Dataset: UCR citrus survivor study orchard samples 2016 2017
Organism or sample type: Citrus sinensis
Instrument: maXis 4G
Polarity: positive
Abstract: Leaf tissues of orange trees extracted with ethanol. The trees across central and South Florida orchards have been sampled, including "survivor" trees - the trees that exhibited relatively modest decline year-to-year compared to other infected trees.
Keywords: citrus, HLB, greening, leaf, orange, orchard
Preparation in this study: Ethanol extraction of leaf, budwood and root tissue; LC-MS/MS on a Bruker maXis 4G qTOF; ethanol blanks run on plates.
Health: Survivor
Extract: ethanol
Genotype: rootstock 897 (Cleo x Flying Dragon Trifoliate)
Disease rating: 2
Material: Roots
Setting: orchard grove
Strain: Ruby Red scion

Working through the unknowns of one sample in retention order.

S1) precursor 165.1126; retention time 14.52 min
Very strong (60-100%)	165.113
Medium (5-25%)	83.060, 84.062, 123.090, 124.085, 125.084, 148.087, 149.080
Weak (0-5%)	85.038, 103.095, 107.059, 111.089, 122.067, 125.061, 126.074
Ion formula C8H13N4+; adduct and structure open. This scan alone may not settle the call.

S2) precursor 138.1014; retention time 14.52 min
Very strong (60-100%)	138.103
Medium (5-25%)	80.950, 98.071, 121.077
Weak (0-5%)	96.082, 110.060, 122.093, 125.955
Tentative composition C7H12N3+. This scan alone may not settle the call.

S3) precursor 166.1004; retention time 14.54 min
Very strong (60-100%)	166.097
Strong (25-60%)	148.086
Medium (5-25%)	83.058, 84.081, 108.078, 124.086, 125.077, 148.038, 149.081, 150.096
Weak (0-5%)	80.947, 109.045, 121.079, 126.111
Losses from the precursor: CH3NO to 121.079. No confident formula. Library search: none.

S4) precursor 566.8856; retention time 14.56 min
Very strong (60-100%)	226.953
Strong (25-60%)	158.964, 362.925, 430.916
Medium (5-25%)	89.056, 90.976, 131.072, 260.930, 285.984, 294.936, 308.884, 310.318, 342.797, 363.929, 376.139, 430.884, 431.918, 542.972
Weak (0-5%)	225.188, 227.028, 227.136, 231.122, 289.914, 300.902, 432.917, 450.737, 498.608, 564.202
Reads as inorganic or metal-containing ion. Confidence 0.80.

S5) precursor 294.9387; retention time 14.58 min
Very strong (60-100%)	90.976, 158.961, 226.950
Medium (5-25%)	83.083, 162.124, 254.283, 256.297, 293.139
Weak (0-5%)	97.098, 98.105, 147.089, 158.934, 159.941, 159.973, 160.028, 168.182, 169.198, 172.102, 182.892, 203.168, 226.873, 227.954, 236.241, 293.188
Probably not a sample metabolite as such: salt cluster ion, C4O4F6Na3+. Confidence 0.97.

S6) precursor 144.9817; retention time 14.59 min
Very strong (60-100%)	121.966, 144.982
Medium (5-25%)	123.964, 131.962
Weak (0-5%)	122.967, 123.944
Reads as inorganic or metal-containing ion. Confidence 0.80.

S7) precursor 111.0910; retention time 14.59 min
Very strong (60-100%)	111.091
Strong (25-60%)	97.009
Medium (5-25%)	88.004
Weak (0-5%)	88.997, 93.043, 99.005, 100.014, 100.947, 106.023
Tentative composition C6H11N2+. This scan alone may not settle the call.

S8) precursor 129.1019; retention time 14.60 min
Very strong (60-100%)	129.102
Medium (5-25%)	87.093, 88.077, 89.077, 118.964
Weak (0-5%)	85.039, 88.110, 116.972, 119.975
Ion formula C6H13N2O+; adduct and structure open.

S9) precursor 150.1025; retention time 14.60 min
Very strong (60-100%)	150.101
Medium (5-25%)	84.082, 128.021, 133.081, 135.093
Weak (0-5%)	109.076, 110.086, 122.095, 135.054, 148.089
Ion formula C8H12N3+; adduct and structure open. This scan alone may not settle the call.

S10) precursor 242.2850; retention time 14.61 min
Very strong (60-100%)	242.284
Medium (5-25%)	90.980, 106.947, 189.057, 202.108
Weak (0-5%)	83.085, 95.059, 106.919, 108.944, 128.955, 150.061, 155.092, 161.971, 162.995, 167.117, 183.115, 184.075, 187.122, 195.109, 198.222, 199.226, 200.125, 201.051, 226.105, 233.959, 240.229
Tentative composition C16H36N+. This scan alone may not settle the call.

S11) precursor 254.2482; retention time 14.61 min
Very strong (60-100%)	254.248 [C16H32NO+ (precursor)]
Strong (25-60%)	212.237 [C14H30N+ (loss of C2H2O)]
Medium (5-25%)	83.085 [C6H11+], 97.102 [C7H13+], 111.117 [C8H15+], 184.859, 195.072
Weak (0-5%)	154.060, 184.206 [C12H26N+ (loss of C4H6O)], 195.210 [C14H27+ (loss of C2H5NO)], 196.083, 196.213, 210.114, 210.207, 212.104, 212.203, 213.237, 238.120, 252.234
Likely formula C16H31NO ([M+H]+, ion C16H32NO+). Confidence 0.81.

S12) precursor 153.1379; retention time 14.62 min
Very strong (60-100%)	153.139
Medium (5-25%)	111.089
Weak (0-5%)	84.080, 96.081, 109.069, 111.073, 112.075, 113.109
Ion formula C9H17N2+; adduct and structure open. This scan alone may not settle the call.

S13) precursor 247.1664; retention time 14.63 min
Very strong (60-100%)	124.086 [C6H10N3+]
Medium (5-25%)	125.088, 148.094, 165.103, 206.138 [C10H16N5+ (loss of C2H3N)], 247.168 [C12H19N6+ (precursor)]
Weak (0-5%)	107.086, 135.974, 163.121, 180.048, 188.090, 188.129, 189.104, 235.895, 245.148
Tentative composition C12H19N6+. This scan alone may not settle the call. Confidence 0.90.

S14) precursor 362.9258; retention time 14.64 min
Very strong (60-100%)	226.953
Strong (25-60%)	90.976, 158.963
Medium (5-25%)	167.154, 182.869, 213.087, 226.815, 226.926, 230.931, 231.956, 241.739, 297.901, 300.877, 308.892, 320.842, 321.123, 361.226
Reads as inorganic or metal-containing ion. Confidence 0.80.

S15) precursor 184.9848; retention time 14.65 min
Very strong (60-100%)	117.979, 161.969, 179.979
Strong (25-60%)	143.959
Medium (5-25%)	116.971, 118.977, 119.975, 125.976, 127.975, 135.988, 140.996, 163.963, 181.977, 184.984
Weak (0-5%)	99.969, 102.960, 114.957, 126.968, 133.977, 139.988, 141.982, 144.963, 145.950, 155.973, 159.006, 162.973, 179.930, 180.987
Reads as inorganic or metal-containing ion. Confidence 0.80.

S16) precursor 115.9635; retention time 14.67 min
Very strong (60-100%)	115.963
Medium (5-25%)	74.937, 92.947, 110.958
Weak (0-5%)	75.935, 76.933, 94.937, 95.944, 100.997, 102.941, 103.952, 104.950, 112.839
Reads as inorganic or metal-containing ion. Confidence 0.80.

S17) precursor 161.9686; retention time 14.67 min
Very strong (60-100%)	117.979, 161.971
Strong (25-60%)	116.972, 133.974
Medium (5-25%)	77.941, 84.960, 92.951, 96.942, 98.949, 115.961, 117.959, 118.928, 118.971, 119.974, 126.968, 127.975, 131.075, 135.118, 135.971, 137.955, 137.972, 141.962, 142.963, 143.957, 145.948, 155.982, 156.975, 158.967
Reads as inorganic or metal-containing ion. This scan alone may not settle the call. Confidence 0.78.

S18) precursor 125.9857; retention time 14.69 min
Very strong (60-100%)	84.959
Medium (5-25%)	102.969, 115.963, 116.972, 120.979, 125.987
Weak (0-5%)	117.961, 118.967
Reads as inorganic or metal-containing ion. Confidence 0.80.

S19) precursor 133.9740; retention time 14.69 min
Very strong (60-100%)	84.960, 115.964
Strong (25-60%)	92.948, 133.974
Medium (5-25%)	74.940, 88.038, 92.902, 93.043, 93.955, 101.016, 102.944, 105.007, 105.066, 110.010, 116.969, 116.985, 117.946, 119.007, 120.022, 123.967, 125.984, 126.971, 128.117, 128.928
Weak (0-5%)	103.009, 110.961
Tentative composition C3H4NOS2+. This scan alone may not settle the call. Much of the strong signal is not assigned to this ion.
